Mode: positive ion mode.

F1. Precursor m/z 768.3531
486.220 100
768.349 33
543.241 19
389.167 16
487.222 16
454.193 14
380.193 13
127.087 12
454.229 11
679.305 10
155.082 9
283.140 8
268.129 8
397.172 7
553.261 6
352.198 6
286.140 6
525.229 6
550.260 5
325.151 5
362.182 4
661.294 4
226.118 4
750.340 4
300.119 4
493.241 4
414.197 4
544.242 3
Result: Low-mass fragments fit 155.082 C7H11N2O2+, 127.087 C6H11N2O+. No confident formula. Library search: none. RT 0.6 min.

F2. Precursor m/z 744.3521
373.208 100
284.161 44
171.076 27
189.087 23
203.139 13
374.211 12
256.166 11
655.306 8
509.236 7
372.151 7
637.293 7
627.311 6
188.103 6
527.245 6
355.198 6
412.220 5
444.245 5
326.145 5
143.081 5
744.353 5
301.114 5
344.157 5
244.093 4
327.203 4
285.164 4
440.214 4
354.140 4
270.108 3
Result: Tentative composition C30H50N9O13+. RT 1.5 min.
Peaks: 744.353 C30H50N9O13+ (precursor); 655.306 C27H43N8O11+ (loss of C3H7NO2); 637.293 C27H41N8O10+; 627.311 C26H43N8O10+; 284.161 C13H22N3O4+; 256.166 C12H22N3O3+; 244.093 C9H14N3O5+; 203.139 C9H19N2O3+; 189.087 C7H13N2O4+; 188.103 C7H14N3O3+; 171.076 C7H11N2O3+; 143.081 C6H11N2O2+

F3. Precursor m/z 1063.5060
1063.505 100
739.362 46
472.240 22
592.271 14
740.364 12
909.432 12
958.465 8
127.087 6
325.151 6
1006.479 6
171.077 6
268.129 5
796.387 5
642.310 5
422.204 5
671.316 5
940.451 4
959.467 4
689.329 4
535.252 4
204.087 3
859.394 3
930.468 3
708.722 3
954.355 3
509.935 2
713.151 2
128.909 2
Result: Low-mass fragments fit 171.077 C7H11N2O3+, 127.087 C6H11N2O+. No confident formula. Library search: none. RT 1.9 min.

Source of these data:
Species: Mucilaginibacter sp. OK098
Instrument: Q Exactive
This injection: medium: R2A; material: culture supernatant; method: C18 reverse phase, positive mode, Q Exactive; strain: Mucilaginibacter sp. OK098; extract: methanol-water (1:1)
Dataset: Populus trees 153 microbial isolates
